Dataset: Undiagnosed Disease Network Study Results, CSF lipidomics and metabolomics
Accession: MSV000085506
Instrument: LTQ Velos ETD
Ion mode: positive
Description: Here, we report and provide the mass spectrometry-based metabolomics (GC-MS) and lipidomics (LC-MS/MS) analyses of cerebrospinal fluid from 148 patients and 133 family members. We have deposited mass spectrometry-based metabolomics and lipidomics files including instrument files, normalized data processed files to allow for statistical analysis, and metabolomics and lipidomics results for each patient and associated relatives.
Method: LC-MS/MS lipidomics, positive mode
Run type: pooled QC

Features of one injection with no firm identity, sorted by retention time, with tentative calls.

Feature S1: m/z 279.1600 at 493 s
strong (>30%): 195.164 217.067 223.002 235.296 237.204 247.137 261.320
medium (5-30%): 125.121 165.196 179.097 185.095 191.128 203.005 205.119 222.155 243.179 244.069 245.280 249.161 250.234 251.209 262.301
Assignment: Tentative composition C16H23O4+. A better scan would help confirm this.

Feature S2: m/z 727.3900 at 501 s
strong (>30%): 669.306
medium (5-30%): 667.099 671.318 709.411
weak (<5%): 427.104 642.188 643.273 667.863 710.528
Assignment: No confident formula. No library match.

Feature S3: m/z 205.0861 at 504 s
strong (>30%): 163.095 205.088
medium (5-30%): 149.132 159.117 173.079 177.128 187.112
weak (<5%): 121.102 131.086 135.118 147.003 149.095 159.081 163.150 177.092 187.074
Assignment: Tentative composition C12H13O3+. A better scan would help confirm this.

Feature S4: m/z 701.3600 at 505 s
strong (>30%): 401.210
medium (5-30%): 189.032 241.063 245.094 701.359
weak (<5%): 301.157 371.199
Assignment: Tentative composition C35H59O10P2+. Confidence 0.75.
Peak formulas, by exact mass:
  189.032 = C7H10O4P+
  245.094 = C11H18O4P+
  401.210 = C20H34O6P+
  701.359 = precursor

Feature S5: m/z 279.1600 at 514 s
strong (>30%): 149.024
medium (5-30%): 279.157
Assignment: [M+H]+ of C16H22O4; a weak lead is Dibutyl phthalate, CCCCOC(=O)c1ccccc1C(=O)OCCCC or something close to it. Class: Benzene and substituted derivatives. Confidence 0.51.
Candidates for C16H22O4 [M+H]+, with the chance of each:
  Dibutyl phthalate, CCCCOC(=O)c1ccccc1C(=O)OCCCC: 0.51
  Diisobutyl phthalate, CC(C)COC(=O)c1ccccc1C(=O)OCC(C)C: 0.07
  MEHP, CCCCC(CC)COC(=O)c1ccccc1C(=O)O: 0.05
  none of these: 0.37
Peak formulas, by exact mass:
  149.024 = C8H5O3+
  279.157 = precursor

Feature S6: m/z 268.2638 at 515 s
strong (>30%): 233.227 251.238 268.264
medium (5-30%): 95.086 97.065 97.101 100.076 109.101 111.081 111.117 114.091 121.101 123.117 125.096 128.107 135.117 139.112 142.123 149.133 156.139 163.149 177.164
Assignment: A weak lead: FA 17:1 amide, C17H33NO, [M+H]+. Confidence 0.54.
Peak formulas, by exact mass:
  95.086 = C7H11+
  97.065 = C6H9O+
  97.101 = C7H13+
  100.076 = C5H10NO+
  109.101 = C8H13+
  111.081 = C7H11O+
  111.117 = C8H15+
  114.091 = C6H12NO+
  121.101 = C9H13+
  123.117 = C9H15+
  125.096 = C8H13O+
  128.107 = C7H14NO+
  135.117 = C10H15+
  139.112 = C9H15O+
  142.123 = C8H16NO+
  156.139 = C9H18NO+
  233.227 = C17H29+ (H2O + NH3 lost)
  251.238 = C17H31O+ (NH3 lost)
  268.264 = precursor

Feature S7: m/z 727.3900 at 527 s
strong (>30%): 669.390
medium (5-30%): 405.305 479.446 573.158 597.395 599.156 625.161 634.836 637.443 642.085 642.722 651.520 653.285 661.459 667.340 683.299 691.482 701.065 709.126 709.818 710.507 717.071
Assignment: No confident formula. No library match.

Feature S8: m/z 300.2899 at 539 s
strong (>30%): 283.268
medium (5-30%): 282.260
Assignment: Ion formula C18H38NO2+; adduct and structure open.

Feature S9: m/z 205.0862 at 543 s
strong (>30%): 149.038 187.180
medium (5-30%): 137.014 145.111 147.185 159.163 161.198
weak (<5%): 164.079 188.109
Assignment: Tentative composition C12H13O3+.

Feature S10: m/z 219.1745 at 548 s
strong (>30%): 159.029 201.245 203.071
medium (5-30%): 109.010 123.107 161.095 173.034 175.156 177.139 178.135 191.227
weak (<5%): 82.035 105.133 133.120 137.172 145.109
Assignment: Tentative composition C15H23O+. A better scan would help confirm this.

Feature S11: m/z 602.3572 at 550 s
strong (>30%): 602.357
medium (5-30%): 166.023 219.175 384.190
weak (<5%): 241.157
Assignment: Likely Cn1c(=O)n(Cc2cc(C(C)(C)C)c(O)c(C(C)(C)C)c2)c(=O)n(Cc2cc(C(C)(C)C)c(O)c(C(C)(C)C)c2)c1=O (C34H49N3O5, [M+Na]+). Class: Benzene and substituted derivatives. Confidence 0.77.
Candidates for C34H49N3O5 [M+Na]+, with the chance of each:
  Cn1c(=O)n(Cc2cc(C(C)(C)C)c(O)c(C(C)(C)C)c2)c(=O)n(Cc2cc(C(C)(C)C)c(O)c(C(C)(C)C)c2)c1=O: 0.77
  none of these: 0.23
Peak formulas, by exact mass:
  166.023 = C4H5N3NaO3+
  219.175 = C15H23O+ (piece *Cc1cc(C(C)(C)C)c(O)c(C(C)(C)C)c1)
  602.357 = precursor

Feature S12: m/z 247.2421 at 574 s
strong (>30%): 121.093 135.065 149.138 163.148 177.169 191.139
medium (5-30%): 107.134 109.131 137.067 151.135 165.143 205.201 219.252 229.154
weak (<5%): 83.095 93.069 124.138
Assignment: Tentative composition C18H31+. Much of the strong signal is not assigned to this ion.

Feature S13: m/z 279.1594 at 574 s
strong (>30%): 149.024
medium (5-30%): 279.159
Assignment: Ion C16H23O4+, likely [M+H]+ of C16H22O4; structure open. Class: Benzene and substituted derivatives. Confidence 0.86.
Candidates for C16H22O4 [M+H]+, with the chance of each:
  Octyl hydrogen phthalate, CCCCCCCCOC(=O)c1ccccc1C(=O)O: 0.30
  Diisobutyl phthalate, CC(C)COC(=O)c1ccccc1C(=O)OCC(C)C: 0.05
  Dibutyl phthalate, CCCCOC(=O)c1ccccc1C(=O)OCCCC: 0.05
  none of these: 0.60
Peak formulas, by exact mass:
  149.024 = C8H5O3+
  279.159 = precursor

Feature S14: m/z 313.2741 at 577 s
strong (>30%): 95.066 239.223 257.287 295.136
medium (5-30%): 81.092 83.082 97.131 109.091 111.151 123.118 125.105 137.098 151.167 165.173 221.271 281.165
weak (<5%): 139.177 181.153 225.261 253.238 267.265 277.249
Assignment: Tentative composition C19H37O3+.

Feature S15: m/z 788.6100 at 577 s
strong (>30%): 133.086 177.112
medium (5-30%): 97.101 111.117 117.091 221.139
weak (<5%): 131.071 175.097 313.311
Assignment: [M+NH4]+ of C40H82O13; a weak lead is CCCCCCCCCCCCCCCCOCCOCCOCCOCCOCCOCCOCCOCCOCCOCCOCCOCCO or something close to it. Class: Organooxygen compounds. Confidence 0.58.
Candidates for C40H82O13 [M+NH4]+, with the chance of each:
  CCCCCCCCCCCCCCCCOCCOCCOCCOCCOCCOCCOCCOCCOCCOCCOCCOCCO: 0.58
  CCCCCCCCC(CCCCCC)COCCOCCOCCOCCOCCOCCOCCOCCOCCOCCOCCOCCO: 0.04
  none of these: 0.38
Peak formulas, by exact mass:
  97.101 = C7H13+
  111.117 = C8H15+
  117.091 = C6H13O2+
  131.071 = C6H11O3+
  133.086 = C6H13O3+
  177.112 = C8H17O4+
  221.139 = C10H21O5+
  313.311 = C20H41O2+

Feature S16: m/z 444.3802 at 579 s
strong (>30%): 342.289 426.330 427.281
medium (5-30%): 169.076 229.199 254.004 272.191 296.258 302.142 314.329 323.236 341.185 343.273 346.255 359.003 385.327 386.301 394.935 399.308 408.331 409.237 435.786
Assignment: Tentative composition C24H50N3O4+. A better scan would help confirm this.

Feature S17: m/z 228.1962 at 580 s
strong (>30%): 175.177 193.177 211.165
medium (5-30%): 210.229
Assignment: Ion formula C13H26NO2+; adduct and structure open. A better scan would help confirm this. Much of the strong signal is not assigned to this ion.

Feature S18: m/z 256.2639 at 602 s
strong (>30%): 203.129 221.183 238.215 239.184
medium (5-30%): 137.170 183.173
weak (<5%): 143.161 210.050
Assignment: Tentative composition C16H34NO+. A better scan would help confirm this.

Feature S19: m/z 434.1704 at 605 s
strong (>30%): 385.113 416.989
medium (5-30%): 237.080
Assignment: Tentative composition C22H26F2N3O2S+. A better scan would help confirm this. Much of the strong signal is not assigned to this ion.

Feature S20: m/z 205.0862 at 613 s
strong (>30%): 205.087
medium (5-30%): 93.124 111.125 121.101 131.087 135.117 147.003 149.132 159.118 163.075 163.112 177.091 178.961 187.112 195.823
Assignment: Tentative composition C12H13O3+. A better scan would help confirm this.

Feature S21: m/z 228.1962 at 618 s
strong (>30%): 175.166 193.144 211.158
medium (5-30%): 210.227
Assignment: Tentative composition C13H26NO2+. A better scan would help confirm this.

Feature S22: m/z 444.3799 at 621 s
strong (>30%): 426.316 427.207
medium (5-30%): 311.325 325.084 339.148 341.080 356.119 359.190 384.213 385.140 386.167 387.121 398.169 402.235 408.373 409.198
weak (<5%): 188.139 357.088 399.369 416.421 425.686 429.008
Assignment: Likely siloxane background ion. A better scan would help confirm this. Confidence 0.93.
